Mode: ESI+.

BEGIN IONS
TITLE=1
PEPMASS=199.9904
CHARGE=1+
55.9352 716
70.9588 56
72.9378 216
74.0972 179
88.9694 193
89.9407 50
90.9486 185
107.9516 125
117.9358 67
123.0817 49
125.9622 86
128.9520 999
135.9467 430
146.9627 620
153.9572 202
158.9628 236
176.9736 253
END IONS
Likely inorganic or metal-containing ion. Confidence 0.80. Retention time: 4.5 min.

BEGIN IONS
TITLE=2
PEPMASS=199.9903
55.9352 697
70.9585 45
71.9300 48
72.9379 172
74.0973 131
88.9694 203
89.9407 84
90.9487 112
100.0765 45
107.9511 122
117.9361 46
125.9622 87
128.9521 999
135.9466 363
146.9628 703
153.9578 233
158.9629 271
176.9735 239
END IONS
Likely inorganic or metal-containing ion. Confidence 0.80. Retention time: 4.3 min.

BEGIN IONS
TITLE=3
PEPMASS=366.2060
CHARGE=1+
60.0451 167 C2H6NO+
86.0972 618 C5H12N+
87.0562 121 C3H7N2O+
97.0654 46 C6H9O+
101.0609 63 C5H9O2+
110.9503 40
120.0821 220 C8H10N+
126.0236 41
128.1084 117 C7H14NO+
166.0875 113 C9H12NO2+
173.1301 999 C8H17N2O2+
185.0791 47
201.1253 347 C9H17N2O3+
END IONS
Tentative composition C18H28N3O5+. This scan alone may not settle the call. Confidence 0.62. Retention time: 4.4 min.

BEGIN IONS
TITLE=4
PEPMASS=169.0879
79.0549 127 C6H7+
81.0707 593 C6H9+
109.0660 999 C7H9O+
111.0451 188 C6H7O2+
123.0816 315 C8H11O+
127.0766 62 C7H11O2+
169.0876 72 C9H13O3+ (precursor)
END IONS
C9H13O3+; most likely C9H12O3 as [M+H]+. No structure assigned. This scan alone may not settle the call. Confidence 0.77. Retention time: 4.3 min.
Structure candidates for C9H12O3 [M+H]+, most likely first: 3-methyl-2-(3-oxobutyl)-2H-furan-5-one, CC(=O)CCC1OC(=O)C=C1C: 0.24; 3,5-dimethyl-5-(2-oxopropyl)furan-2-one, CC(=O)CC1(C)C=C(C)C(=O)O1: 0.13; CC(=O)CCC1=C(C)COC1=O (in silico): 0.04; something else: 0.59

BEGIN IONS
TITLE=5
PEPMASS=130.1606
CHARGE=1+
57.0707 99 C4H9+
71.9302 41
74.0243 104
74.0972 135 C4H12N+
77.9996 37
84.0452 39
84.0816 51
85.0653 28
87.0049 117
88.1129 429 C5H14N+
89.9406 41
97.0089 21
107.9514 43
113.9649 20
125.9622 32
130.1604 999 C8H20N+ (precursor)
END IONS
Ion formula C8H20N+; adduct and structure open. Likely class: Organonitrogen compounds. This scan alone may not settle the call. Confidence 0.98. Retention time: 4.4 min.

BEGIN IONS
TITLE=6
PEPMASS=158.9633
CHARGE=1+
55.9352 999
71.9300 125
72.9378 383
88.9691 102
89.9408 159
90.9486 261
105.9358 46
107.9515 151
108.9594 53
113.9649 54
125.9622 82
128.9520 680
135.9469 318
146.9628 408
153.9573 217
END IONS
Likely inorganic or metal-containing ion. Confidence 0.80. Retention time: 4.4 min.

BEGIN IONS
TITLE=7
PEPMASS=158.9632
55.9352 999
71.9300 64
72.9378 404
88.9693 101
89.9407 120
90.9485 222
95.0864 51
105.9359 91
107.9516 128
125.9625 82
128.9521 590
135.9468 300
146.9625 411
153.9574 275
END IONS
Likely inorganic or metal-containing ion. Confidence 0.80. Retention time: 4.4 min.

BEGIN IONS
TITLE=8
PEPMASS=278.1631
55.0550 105 C4H7+
57.0343 120 C3H5O+
59.0499 71 C3H7O+
69.0705 129 C5H9+
73.0656 56 C4H9O+
79.0550 117 C6H7+
85.0290 58 C4H5O2+
95.0863 99 C7H11+
97.0658 999 C6H9O+
101.0607 209 C5H9O2+
105.0709 81 C8H9+
109.0659 165 C7H9O+
111.0453 94 C6H7O2+
115.0764 967 C6H11O2+
123.0816 130 C8H11O+
125.0608 336 C7H9O2+
127.0768 58 C7H11O2+
143.0718 115 C7H11O3+
145.0502 58 C6H9O4+
165.0926 62 C10H13O2+
169.0874 129 C9H13O3+
215.1294 150 C11H19O4+
END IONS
C12H24NO6+; most likely C12H20O6 as [M+NH4]+. No structure assigned. This scan alone may not settle the call. Confidence 0.83. Retention time: 4.4 min.

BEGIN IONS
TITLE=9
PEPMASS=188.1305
52.9235 48
55.0550 160 C4H7+
57.0707 55 C4H9+
69.0706 172 C5H9+
83.0863 301 C6H11+
93.0709 215 C7H9+
107.0864 198 C8H11+
111.0816 999 C7H11O+
125.0974 908 C8H13O+
138.8521 61
153.0809 63
153.0921 408 C9H13O2+
171.1033 177 C9H15O3+
END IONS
Tentative composition C9H18NO3+. This scan alone may not settle the call. Confidence 0.53. Retention time: 4.5 min.

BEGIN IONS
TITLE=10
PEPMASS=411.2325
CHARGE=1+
107.0502 123 C7H7O+
108.0818 44 C7H10N+
120.0820 40 C8H10N+
138.0927 213 C8H12NO+
168.1035 58 C9H14NO2+
180.1036 999 C10H14NO2+
274.1463 152 C16H20NO3+
305.1887 94
411.2320 53 C24H31N2O4+ (precursor)
END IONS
C24H31N2O4+; most likely C24H30N2O4 as [M+H]+. No structure assigned. This scan alone may not settle the call. Confidence 0.80. Retention time: 4.4 min.

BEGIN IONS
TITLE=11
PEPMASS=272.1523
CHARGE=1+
81.0705 41 C6H9+
109.0657 125 C7H9O+
111.0452 999 C6H7O2+
121.1024 117 C9H13+
123.0817 70 C8H11O+
127.0768 44 C7H11O2+
139.1129 111 C9H15O+
145.0878 51 C7H13O3+
149.0973 49 C10H13O+
167.1082 466 C10H15O2+
173.0986 45 C12H13O+
191.1080 87 C12H15O2+
195.1404 43 C12H19O2+
209.1192 171 C12H17O3+
219.1039 90 C13H15O3+
237.1140 122 C13H17O4+
255.1247 480 C13H19O5+
255.1524 43
255.1620 43
END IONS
Tentative composition C13H22NO5+. This scan alone may not settle the call. Confidence 0.69. Retention time: 4.4 min.

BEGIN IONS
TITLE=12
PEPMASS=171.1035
55.0551 366 C4H7+
69.0707 136 C5H9+
72.0451 999
83.0864 461 C6H11+
89.0718 899
89.9407 60
93.0708 208 C7H9+
107.0866 182 C8H11+
111.0816 628 C7H11O+
125.0974 443 C8H13O+
130.9679 44
148.9783 95
153.0926 116 C9H13O2+
END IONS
C9H15O3+; most likely C9H14O3 as [M+H]+. No structure assigned. This scan alone may not settle the call. Confidence 0.74. Retention time: 4.4 min.

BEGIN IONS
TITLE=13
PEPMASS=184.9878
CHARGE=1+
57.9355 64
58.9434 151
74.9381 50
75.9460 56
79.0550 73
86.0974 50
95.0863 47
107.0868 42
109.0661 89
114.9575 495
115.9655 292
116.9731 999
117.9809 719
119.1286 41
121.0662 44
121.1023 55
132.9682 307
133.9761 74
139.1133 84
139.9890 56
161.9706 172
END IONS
Likely inorganic or metal-containing ion. Confidence 0.80. Retention time: 4.4 min.

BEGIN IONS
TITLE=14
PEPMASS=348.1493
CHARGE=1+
81.0704 73 C6H9+
97.0657 127 C6H9O+
99.0449 60 C5H7O2+
107.0504 308 C7H7O+
109.0659 119 C7H9O+
111.0453 95 C6H7O2+
113.0610 56 C6H9O2+
115.0757 68 C6H11O2+
123.0812 62 C8H11O+
135.1172 54 C10H15+
136.0635 91
145.0664 62 C10H9O+
147.0823 74 C10H11O+
161.0618 50 C10H9O2+
169.0879 126 C9H13O3+
170.2063 57
189.0564 182 C11H9O3+
189.0924 55 C12H13O2+
200.9187 49
207.0828 85 C15H11O+
221.0984 82 C16H13O+
225.0931 165 C15H13O2+
249.0934 106 C17H13O2+
249.1503 54 C15H21O3+
267.1040 334 C17H15O3+
284.1340 60
285.1146 999 C17H17O4+
295.0984 151 C18H15O4+
302.1447 74
304.2047 55
312.1287 59
320.2791 55
348.1497 136
END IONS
C18H22NO6+; most likely C18H18O6 as [M+NH4]+. No structure assigned. This scan alone may not settle the call. Confidence 0.77. Retention time: 4.4 min.
Structure candidates for C18H18O6 [M+NH4]+, most likely first: 2,2-bis[(2-hydroxyphenyl)methyl]butanedioic acid, O=C(O)CC(Cc1ccccc1O)(Cc1ccccc1O)C(=O)O: 0.05; 2,2-bis(3-hydroxyphenyl)hexanedioic acid, O=C(O)CCCC(C(=O)O)(c1cccc(O)c1)c1cccc(O)c1: 0.04; O=C(O)CCc1ccc(O)c(-c2cc(CCC(=O)O)ccc2O)c1: 0.03; something else: 0.88

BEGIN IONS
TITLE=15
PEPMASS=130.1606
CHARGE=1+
57.0708 95 C4H9+
71.9299 46
74.0245 133
74.0971 109 C4H12N+
77.9996 36
84.0451 40
84.0816 62
85.0658 23
86.0970 20 C5H12N+
87.0049 155
88.1129 449 C5H14N+
89.9408 36
102.0923 18
107.9520 21
113.0607 19
113.9649 29
130.1604 999 C8H20N+ (precursor)
END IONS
Ion formula C8H20N+; adduct and structure open. Likely class: Organonitrogen compounds. This scan alone may not settle the call. Confidence 0.97. Retention time: 4.4 min.

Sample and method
Source: Mus musculus
Instrument: Q Exactive
Study: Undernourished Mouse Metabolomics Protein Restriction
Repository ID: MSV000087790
